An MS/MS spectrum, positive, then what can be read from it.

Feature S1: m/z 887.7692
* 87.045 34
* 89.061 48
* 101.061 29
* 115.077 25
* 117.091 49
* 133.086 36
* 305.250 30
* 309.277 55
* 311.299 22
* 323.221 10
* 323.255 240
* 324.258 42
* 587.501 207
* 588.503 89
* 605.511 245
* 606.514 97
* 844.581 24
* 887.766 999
Ion C54H104NaO7+, likely [M+Na]+ of C54H104O7; structure open. Confidence 0.84. tR 450 s.
Annotated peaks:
887.766 = precursor
605.511 = C36H70NaO5+
587.501 = C36H68NaO4+
323.255 = C18H36NaO3+
323.221 = C17H32NaO4+
309.277 = C18H38NaO2+
117.091 = C6H13O2+
87.045 = C4H7O2+

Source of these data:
Sample origin: Homo sapiens
MS platform: Q Exactive
Study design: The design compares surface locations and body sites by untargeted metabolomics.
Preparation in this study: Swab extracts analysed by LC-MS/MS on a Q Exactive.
Area: right
Material: skin swab
Study: MS Human habitat Group 3
Keywords: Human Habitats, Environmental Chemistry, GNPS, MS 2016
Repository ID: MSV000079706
